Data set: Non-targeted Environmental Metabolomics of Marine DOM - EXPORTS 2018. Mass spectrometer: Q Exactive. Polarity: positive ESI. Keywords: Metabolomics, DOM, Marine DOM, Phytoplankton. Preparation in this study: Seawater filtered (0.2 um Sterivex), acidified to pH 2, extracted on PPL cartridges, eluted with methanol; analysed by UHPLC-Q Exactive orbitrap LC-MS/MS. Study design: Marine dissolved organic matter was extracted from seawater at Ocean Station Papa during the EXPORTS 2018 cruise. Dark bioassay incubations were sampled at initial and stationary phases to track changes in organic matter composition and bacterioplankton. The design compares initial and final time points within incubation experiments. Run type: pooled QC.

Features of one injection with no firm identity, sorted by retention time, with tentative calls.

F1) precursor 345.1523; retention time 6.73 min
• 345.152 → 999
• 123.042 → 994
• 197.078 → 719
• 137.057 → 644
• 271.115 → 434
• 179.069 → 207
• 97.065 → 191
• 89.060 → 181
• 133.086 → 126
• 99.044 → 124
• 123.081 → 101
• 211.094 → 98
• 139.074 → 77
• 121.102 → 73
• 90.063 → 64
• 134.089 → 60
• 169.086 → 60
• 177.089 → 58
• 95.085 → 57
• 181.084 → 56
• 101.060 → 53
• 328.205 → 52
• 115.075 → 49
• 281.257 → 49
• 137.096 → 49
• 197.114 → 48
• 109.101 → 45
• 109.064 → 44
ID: Ion C14H26NaO8+, likely [M+Na]+ of C14H26O8; structure open.
Assigned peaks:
  345.152 precursor
  271.115 C11H20NaO6+ loss of C3H6O2
  211.094 C9H16NaO4+
  197.114 C9H18NaO3+
  197.078 C8H14NaO4+
  181.084 C8H14NaO3+
  177.089 C9H14NaO2+
  169.086 C9H13O3+
  139.074 C6H12NaO2+
  137.096 C9H13O+
  133.086 C6H13O3+
  121.102 C9H13+
  115.075 C6H11O2+
  109.101 C8H13+
  109.064 C7H9O+
  101.060 C5H9O2+
  99.044 C5H7O2+
  97.065 C6H9O+
  95.085 C7H11+
  89.060 C4H9O2+

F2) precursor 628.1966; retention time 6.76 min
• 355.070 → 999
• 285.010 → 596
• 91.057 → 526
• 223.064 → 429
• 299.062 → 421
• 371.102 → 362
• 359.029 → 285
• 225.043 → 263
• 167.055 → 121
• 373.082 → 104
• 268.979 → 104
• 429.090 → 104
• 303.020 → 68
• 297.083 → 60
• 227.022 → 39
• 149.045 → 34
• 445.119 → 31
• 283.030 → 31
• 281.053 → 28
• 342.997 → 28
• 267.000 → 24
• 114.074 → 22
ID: Reads as siloxane background ion.

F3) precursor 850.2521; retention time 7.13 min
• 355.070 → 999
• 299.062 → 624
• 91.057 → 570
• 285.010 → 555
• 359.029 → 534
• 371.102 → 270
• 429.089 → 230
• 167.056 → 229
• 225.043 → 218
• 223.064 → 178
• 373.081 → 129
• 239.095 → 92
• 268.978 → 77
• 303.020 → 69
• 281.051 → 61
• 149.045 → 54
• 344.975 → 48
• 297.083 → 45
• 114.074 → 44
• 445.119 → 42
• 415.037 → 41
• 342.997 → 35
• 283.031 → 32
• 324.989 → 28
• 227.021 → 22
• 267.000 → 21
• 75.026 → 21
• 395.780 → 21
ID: Reads as siloxane background ion.

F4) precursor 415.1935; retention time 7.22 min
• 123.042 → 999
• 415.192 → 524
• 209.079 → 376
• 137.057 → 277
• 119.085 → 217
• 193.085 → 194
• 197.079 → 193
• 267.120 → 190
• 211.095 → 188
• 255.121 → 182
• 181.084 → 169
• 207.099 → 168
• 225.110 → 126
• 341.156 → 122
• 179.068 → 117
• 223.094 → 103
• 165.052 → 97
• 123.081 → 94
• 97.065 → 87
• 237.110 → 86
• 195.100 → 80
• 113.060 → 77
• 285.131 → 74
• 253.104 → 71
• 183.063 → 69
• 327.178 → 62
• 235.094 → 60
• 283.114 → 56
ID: Fragments with one fitting formula: 119.085 C9H11+, 113.060 C6H9O2+, 97.065 C6H9O+.

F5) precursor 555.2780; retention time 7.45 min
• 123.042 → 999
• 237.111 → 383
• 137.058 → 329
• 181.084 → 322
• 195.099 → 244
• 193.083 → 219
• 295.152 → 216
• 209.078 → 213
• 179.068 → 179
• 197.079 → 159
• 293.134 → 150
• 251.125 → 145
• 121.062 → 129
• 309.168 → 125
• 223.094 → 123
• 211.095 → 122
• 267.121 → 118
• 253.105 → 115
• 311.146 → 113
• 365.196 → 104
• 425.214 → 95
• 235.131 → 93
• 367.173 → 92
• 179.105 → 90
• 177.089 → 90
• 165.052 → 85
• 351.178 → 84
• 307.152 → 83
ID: Ranked ion formulas (unconfirmed): C26H44NaO11+ 0.22.

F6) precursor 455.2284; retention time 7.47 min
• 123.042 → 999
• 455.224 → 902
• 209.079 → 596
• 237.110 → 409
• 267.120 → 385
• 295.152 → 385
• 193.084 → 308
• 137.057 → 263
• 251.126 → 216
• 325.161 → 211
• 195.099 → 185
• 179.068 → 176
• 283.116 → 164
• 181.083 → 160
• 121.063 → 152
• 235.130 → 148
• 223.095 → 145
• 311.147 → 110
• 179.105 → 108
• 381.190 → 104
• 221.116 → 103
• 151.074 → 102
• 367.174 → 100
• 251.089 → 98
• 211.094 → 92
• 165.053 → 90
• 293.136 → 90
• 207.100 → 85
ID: Unassigned.

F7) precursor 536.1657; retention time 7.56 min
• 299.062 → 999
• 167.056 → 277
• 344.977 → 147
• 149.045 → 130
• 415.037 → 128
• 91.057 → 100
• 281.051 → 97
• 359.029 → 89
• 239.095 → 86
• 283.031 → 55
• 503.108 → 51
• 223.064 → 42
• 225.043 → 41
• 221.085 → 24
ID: Reads as siloxane background ion.

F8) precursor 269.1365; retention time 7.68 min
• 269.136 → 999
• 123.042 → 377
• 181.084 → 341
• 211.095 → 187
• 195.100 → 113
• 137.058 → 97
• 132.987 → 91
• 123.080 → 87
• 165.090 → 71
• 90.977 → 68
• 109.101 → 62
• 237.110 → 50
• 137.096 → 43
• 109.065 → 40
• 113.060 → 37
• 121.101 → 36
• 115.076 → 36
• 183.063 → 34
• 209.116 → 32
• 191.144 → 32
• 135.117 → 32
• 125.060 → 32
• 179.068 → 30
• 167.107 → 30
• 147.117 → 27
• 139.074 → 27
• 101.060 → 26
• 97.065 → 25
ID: Neutral losses: CH4O to 237.110. Fragments with one fitting formula: 137.096 C9H13O+, 121.101 C9H13+, 115.076 C6H11O2+, 113.060 C6H9O2+, 109.101 C8H13+, 101.060 C5H9O2+, 97.065 C6H9O+.

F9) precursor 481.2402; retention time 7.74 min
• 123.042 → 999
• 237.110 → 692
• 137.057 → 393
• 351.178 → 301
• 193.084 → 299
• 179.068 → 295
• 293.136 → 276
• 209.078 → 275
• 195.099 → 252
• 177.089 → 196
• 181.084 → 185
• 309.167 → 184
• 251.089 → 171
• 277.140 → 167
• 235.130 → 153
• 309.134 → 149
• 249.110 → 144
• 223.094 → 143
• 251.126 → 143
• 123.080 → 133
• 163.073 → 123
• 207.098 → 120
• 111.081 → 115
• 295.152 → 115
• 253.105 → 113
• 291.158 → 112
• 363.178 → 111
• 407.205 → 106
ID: Ion C23H38NaO9+, likely [M+Na]+ of C23H38O9; structure open.
Assigned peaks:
  407.205 C20H32NaO7+ loss of C3H6O2
  363.178 C18H28NaO6+
  351.178 C17H28NaO6+
  309.167 C15H26NaO5+
  309.134 C16H21O6+
  295.152 C14H24NaO5+
  293.136 C14H22NaO5+
  291.158 C15H24NaO4+
  277.140 C14H22NaO4+
  253.105 C11H18NaO5+
  251.126 C12H20NaO4+
  251.089 C11H16NaO5+
  249.110 C12H18NaO4+
  237.110 C11H18NaO4+
  223.094 C10H16NaO4+
  209.078 C9H14NaO4+
  207.098 C10H16NaO3+
  195.099 C9H16NaO3+
  193.084 C9H14NaO3+
  181.084 C8H14NaO3+
  177.089 C9H14NaO2+
  163.073 C8H12NaO2+
  111.081 C7H11O+

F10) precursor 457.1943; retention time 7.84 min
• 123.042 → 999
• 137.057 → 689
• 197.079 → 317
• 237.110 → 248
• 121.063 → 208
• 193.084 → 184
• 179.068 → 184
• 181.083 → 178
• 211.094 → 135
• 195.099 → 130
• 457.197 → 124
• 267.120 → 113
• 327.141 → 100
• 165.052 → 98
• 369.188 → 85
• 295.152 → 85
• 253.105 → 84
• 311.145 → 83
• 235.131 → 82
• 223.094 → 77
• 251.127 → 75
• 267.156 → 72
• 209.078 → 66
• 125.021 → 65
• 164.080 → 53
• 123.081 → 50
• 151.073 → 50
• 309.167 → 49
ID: Ranked ion formulas (unconfirmed): C22H30N2NaO7+ 0.21.

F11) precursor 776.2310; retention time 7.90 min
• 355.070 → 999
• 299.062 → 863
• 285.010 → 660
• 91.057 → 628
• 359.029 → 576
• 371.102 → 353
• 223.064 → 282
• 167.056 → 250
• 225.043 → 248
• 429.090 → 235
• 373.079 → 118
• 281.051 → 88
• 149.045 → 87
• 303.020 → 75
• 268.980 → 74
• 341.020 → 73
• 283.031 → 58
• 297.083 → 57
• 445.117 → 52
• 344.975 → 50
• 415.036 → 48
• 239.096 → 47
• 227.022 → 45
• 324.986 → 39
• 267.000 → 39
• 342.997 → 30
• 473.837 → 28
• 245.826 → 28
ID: Reads as siloxane background ion.

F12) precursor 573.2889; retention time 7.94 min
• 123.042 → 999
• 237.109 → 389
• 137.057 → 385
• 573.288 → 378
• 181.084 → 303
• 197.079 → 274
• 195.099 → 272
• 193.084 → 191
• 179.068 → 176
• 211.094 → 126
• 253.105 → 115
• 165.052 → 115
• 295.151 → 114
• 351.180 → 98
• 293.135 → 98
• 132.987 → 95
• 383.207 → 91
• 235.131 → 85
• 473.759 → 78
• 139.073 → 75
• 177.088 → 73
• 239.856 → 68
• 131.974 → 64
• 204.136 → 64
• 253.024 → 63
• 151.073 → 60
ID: Ranked ion formulas (unconfirmed): C26H46NaO12+ 0.30.

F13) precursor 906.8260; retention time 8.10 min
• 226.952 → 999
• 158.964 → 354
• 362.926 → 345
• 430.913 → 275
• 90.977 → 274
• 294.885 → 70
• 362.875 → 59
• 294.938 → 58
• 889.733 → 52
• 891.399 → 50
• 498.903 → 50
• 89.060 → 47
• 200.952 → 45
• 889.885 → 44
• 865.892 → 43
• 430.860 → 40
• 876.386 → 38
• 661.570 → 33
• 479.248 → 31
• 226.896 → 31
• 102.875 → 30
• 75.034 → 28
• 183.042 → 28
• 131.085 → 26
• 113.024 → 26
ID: Reads as salt cluster ion (C13H13O26Na14+).

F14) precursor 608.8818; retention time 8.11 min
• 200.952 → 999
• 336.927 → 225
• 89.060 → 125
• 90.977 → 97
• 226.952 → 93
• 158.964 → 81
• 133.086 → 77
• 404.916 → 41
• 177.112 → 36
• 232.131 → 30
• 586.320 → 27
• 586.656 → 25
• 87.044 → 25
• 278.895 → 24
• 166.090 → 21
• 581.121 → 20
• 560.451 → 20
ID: Reads as inorganic or metal-containing ion.

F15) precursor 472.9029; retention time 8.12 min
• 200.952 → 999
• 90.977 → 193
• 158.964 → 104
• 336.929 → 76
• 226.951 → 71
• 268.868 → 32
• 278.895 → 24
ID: Reads as inorganic or metal-containing ion.

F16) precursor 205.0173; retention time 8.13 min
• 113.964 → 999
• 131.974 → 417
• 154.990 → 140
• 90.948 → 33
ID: Reads as inorganic or metal-containing ion.

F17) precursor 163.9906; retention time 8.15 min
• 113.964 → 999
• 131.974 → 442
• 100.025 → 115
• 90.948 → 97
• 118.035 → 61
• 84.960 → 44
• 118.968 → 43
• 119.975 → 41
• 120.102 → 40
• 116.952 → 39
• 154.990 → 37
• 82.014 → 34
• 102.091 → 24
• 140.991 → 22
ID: Reads as iron adduct ion (FeC5H6N3+).

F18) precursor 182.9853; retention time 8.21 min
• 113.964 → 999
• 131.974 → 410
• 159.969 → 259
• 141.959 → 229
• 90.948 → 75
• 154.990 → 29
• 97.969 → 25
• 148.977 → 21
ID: Reads as inorganic or metal-containing ion.
